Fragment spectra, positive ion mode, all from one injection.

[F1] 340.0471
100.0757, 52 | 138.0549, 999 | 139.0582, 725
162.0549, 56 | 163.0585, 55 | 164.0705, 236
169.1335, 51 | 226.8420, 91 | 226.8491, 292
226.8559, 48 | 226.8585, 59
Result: Low-mass fragments fit 138.0549 C7H8NO2+, 100.0757 C5H10NO+. Energy setting: 30.

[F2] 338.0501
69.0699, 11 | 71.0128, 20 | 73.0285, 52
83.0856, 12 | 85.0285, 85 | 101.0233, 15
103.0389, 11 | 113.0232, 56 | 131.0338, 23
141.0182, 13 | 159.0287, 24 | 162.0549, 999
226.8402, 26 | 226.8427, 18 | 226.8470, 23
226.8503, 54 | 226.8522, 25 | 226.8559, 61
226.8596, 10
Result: Ranked ion formulas (unconfirmed): C14H12NO9+, score 0.80. Under C14H12NO9+: main product ions: 162.0549 C9H8NO2+, 113.0232 C5H5O3+, 85.0285 C4H5O2+, 73.0285 C3H5O2+. Energy setting: 30.

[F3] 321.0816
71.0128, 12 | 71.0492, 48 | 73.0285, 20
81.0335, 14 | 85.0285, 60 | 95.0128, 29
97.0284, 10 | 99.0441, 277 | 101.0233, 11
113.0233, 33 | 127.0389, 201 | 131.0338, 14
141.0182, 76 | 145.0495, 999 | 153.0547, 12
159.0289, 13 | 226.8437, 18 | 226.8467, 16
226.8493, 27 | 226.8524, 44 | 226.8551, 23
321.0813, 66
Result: Neutral losses: C6H8O6 to 145.0495. Ranked ion formulas (unconfirmed): C12H17O10+, score 0.86. The first would be C12H16O10 as [M+H]+. Under C12H17O10+: peaks explained: 145.0495 C6H9O4+, 141.0182 C6H5O4+, 127.0389 C6H7O3+, 99.0441 C5H7O2+, 85.0285 C4H5O2+, 71.0492 C4H7O+. Energy setting: 30.

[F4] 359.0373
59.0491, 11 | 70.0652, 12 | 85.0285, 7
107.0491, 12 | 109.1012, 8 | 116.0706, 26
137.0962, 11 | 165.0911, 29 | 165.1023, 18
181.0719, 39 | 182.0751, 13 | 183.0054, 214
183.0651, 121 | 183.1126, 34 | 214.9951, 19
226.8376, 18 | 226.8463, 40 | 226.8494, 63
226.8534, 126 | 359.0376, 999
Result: Neutral losses: C6H8O6 to 183.0054. Low-mass fragments fit 137.0962 C9H13O+, 116.0706 C5H10NO2+, 107.0491 C7H7O+, 70.0652 C4H8N+. Energy setting: 30.

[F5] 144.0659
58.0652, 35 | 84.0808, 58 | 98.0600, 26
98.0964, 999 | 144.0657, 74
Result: Composition C6H10NO3+; not identified further. May be an in-source fragment. Energy setting: 30.

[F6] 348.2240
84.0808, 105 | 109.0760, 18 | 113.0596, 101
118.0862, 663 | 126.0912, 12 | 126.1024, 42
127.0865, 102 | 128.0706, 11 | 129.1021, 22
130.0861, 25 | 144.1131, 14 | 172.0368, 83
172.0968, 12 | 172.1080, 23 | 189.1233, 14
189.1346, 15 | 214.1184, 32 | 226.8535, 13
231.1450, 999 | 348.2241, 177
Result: Ranked ion formulas (unconfirmed): C14H30N5O5+, score 0.72. The first would be C14H29N5O5 as [M+H]+. Under C14H30N5O5+: fragments: 231.1450 C9H19N4O3+, 127.0865 C6H11N2O+, 126.1024 C6H12N3+, 118.0862 C5H12NO2+, 113.0596 C6H9O2+, 84.0808 C5H10N+. Energy setting: 30.

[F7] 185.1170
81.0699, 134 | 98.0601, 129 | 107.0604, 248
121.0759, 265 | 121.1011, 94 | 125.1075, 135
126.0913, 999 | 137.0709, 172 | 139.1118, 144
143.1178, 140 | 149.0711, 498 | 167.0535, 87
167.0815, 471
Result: Tentative composition C10H17O3+. This spectrum alone may not be enough to confirm it. Some main peaks are unassigned, so the spectrum may be mixed. Energy setting: 30.

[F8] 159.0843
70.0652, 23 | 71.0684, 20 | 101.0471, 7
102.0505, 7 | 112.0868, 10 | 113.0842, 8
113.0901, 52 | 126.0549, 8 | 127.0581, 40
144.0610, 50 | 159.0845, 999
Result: Tentative composition C7H12NO3+. What was isolated is the M+1 isotope of that ion. Energy setting: 30.

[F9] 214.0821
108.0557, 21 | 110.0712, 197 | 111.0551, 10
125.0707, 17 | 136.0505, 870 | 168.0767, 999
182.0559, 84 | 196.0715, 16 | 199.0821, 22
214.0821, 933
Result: Likely 3-(1H-imidazol-5-yl)-2-(methoxycarbonylamino)propanoic acid, COC(=O)NC(Cc1cnc[nH]1)C(=O)O (C8H11N3O4, [M+H]+). Class: Carboxylic acids and derivatives. Energy setting: 30.
Chance of each structure for C8H11N3O4 [M+H]+: 3-(1H-imidazol-5-yl)-2-(methoxycarbonylamino)propanoic acid, COC(=O)NC(Cc1cnc[nH]1)C(=O)O (0.75); something else (0.25)
Assigned peaks: 110.0712: C5H8N3+ histidine immonium; 136.0505: C6H6N3O+ (loss of C2H6O3); 168.0767: C7H10N3O2+ (loss of CH2O2); 182.0559: C7H8N3O3+ (loss of CH4O); 214.0821: precursor

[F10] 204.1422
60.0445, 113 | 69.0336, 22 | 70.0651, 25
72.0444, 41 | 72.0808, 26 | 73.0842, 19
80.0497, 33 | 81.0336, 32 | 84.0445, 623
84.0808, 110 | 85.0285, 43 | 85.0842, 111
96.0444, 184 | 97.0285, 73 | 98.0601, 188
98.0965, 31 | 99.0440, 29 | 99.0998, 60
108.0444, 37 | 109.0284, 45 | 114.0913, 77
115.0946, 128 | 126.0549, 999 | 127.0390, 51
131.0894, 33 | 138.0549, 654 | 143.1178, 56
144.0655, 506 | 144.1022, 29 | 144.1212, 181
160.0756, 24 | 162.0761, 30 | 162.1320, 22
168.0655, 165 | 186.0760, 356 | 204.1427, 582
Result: Tentatively N2-acetyl,N6-methyllysine, CNCCCCC(NC(C)=O)C(=O)O (C9H18N2O3, [M+H]+). Class: Carboxylic acids and derivatives. What was isolated is the M+1 isotope of that ion. Energy setting: 30.

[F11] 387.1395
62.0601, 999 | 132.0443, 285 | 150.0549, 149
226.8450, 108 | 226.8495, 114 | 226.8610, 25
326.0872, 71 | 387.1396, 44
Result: Ranked ion formulas (unconfirmed): C16H23N2O9+, score 0.69. The first would be C16H22N2O9 as [M+H]+. Under C16H23N2O9+: assigned ions: 326.0872 C14H16NO8+, 150.0549 C8H8NO2+, 132.0443 C8H6NO+, 62.0601 C2H8NO+. Energy setting: 30.

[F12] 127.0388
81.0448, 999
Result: Tentative composition C6H7O3+. Another ion of the same compound would help confirm this. Some main peaks are unassigned, so the spectrum may be mixed. Energy setting: 30.

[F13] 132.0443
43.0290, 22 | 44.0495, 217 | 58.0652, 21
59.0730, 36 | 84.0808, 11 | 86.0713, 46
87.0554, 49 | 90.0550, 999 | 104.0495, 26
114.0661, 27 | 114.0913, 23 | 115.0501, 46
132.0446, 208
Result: Unknown. Energy setting: 30.

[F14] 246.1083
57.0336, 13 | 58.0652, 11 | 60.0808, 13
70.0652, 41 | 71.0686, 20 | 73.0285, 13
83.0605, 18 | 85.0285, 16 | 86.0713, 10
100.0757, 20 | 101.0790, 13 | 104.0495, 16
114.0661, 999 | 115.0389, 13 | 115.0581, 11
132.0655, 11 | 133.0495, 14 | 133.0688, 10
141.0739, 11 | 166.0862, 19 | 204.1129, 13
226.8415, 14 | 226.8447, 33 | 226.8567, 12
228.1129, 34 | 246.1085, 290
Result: C9H16N3O5+; most likely C9H15N3O5 as [M+H]+. No structure assigned. Energy setting: 30.
Assigned peaks: 70.0652: C4H8N+ (loss of C5H8N2O5); 114.0661: C4H8N3O+ (loss of C5H8O4); 246.1085: precursor

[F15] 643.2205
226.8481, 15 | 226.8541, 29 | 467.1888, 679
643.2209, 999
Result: C24H44KO17+; most likely C24H44O17 as [M+K]+. No structure assigned. Class: Organooxygen compounds. Another ion of the same compound would help confirm this. Energy setting: 30.
Assigned peaks: 467.1888: C18H36KO11+ (loss of C6H8O6); 643.2209: precursor

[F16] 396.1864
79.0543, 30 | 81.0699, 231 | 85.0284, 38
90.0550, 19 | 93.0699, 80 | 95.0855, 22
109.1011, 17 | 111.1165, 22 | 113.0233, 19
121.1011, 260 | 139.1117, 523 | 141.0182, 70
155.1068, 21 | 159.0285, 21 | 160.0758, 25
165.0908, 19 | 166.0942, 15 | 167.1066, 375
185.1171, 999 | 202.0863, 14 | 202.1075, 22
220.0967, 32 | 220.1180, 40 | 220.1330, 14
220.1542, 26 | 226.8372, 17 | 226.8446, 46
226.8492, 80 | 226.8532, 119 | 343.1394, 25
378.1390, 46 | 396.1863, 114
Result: C16H30NO10+; most likely C16H26O10 as [M+NH4]+. No structure assigned. Energy setting: 30.
Assigned peaks: 81.0699: C6H9+; 93.0699: C7H9+; 121.1011: C9H13+; 139.1117: C9H15O+; 141.0182: C6H5O4+; 167.1066: C10H15O2+; 185.1171: C10H17O3+; 220.1180: C9H18NO5+ (loss of C7H12O5); 396.1863: precursor
